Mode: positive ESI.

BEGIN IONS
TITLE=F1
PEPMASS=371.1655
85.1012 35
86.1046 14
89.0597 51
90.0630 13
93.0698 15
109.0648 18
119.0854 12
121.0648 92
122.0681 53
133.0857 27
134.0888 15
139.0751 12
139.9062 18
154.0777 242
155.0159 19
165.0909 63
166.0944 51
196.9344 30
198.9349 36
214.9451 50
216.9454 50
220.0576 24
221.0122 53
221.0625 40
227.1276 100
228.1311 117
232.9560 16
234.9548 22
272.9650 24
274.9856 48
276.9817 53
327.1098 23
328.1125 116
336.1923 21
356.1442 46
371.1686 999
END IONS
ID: Fragments with one fitting formula: 133.0857 C6H13O3+, 121.0648 C8H9O+, 109.0648 C7H9O+, 93.0698 C7H9+, 89.0597 C4H9O2+, 85.1012 C6H13+. Commonly read as 89.0597 (polyethylene glycol unit), though other structures fit. Retention 5.6 min.

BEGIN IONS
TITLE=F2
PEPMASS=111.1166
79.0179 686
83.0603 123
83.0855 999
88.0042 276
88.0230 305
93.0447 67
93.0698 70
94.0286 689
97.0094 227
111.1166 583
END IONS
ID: Tentative composition C8H15+. May be an in-source fragment. Retention 2.5 min.

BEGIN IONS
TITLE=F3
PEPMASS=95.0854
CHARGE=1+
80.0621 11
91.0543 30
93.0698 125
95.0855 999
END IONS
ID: The ion is C7H11+. Retention 1.3 min.

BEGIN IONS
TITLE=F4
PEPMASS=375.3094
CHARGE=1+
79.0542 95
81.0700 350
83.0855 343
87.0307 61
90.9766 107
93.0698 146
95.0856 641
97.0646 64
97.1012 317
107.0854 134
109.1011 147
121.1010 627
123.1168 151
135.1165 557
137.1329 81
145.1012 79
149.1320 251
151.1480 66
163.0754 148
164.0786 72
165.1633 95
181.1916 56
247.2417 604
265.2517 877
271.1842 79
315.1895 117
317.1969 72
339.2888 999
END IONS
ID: Likely the lipid MG 18:0;O (C21H42O5, [M+H]+). (p = 0.84). Retention 5.3 min.
Peak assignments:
79.0542 C6H7+
81.0700 C6H9+
83.0855 C6H11+
93.0698 C7H9+
95.0856 C7H11+
97.0646 C6H9O+
97.1012 C7H13+
107.0854 C8H11+
109.1011 C8H13+
121.1010 C9H13+
123.1168 C9H15+
135.1165 C10H15+
137.1329 C10H17+
145.1012 C11H13+
149.1320 C11H17+
151.1480 C11H19+
165.1633 C12H21+
247.2417 C18H31+
265.2517 C18H33O+
339.2888 C21H39O3+ (2 H2O lost)

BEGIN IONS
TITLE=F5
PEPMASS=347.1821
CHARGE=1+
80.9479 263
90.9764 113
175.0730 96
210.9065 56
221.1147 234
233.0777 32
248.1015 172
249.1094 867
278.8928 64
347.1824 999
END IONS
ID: Tentative composition C18H28NaO5+. (p = 0.66). Retention 4.4 min.
Peak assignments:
175.0730 C9H12NaO2+
221.1147 C11H18NaO3+
248.1015 C12H17NaO4+•
249.1094 C12H18NaO4+ (C6H10O lost)
347.1824 C18H28NaO5+ precursor

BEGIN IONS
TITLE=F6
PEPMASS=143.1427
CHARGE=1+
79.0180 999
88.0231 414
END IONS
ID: Tentative composition C9H19O+. Some main peaks are unassigned, so the spectrum may be mixed. Retention 3.0 min.

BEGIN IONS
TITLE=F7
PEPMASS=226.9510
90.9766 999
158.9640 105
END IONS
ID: Probably not a sample metabolite as such: salt cluster ion, C3HO4F3Na3+. (p = 0.97). Retention 4.0 min.

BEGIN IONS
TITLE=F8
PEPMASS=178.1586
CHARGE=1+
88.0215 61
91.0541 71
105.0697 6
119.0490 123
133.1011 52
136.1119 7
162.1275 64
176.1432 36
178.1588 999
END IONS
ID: Tentative composition C12H20N+. Retention 4.1 min.

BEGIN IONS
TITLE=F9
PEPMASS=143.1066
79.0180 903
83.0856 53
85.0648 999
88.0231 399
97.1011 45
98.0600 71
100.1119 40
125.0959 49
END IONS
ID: Likely formula C8H14O2 ([M+H]+, ion C8H15O2+). Some main peaks are unassigned, so the spectrum may be mixed. Retention 2.0 min.

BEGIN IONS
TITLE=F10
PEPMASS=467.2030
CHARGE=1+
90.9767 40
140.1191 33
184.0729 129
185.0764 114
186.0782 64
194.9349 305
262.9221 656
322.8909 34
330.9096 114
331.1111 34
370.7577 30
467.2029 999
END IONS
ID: The ion is C25H32NaO7+. This ion alone may not settle the call. Some main peaks are unassigned, so the spectrum may be mixed. Retention 4.1 min.

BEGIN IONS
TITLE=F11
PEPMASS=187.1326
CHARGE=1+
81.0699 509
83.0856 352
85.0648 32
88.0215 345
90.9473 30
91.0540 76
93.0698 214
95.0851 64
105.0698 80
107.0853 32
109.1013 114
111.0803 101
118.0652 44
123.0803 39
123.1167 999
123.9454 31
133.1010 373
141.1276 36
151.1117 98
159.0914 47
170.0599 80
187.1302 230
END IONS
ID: Likely formula C10H18O3 ([M+H]+, ion C10H19O3+). (p = 0.87). Retention 3.0 min.
Peak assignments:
81.0699 C6H9+
83.0856 C6H11+
91.0540 C7H7+ (C3H12O3 lost)
93.0698 C7H9+ (C3H10O3 lost)
95.0851 C7H11+ (C3H8O3 lost)
105.0698 C8H9+ (C2H10O3 lost)
109.1013 C8H13+ (C2H6O3 lost)
111.0803 C7H11O+ (C3H8O2 lost)
123.1167 C9H15+ (CH2O2 + H2O lost)
133.1010 C10H13+ (3 H2O lost)
151.1117 C10H15O+ (2 H2O lost)

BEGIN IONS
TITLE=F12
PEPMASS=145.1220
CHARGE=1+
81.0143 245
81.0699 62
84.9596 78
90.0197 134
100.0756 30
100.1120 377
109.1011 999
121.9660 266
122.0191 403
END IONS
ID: Likely formula C8H16O2 ([M+H]+, ion C8H17O2+). Some main peaks are unassigned, so the spectrum may be mixed. Retention 3.1 min.

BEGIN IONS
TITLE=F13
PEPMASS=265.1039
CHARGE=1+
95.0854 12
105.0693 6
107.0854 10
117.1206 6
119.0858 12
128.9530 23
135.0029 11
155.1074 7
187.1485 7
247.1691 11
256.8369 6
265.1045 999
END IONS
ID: The ion is C12H18NaO5+. This scan alone may not settle the call. Retention 3.3 min.

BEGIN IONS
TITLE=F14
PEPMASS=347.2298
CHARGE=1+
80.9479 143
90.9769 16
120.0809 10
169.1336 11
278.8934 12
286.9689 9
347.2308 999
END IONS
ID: Fragments with one fitting formula: 169.1336 C9H17N2O+, 120.0809 C8H10N+. Retention 3.3 min.

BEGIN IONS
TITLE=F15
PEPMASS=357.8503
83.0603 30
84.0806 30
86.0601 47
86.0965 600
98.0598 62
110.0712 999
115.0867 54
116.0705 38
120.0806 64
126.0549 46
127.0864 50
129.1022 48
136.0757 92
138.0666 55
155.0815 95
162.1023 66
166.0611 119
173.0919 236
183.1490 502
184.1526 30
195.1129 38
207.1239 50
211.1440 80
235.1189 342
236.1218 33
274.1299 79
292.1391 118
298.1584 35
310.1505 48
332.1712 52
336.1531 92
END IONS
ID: Fragments with one fitting formula: 155.0815 C7H11N2O2+, 136.0757 C8H10NO+, 127.0864 C6H11N2O+, 120.0806 C8H10N+, 115.0867 C5H11N2O+, 110.0712 C5H8N3+, 86.0965 C5H12N+. Commonly read as 110.0712 (histidine immonium), 86.0965 (leucine or isoleucine immonium), though other structures fit. Retention 1.7 min.

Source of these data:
Sample origin: Homo sapiens
Acquired on: Q Exactive
Clinical group: no disease reported
Method: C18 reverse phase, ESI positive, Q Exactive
Material: tooth powder
Extract: methanol-water (1:1)
Dataset: phase2 1000 teeth
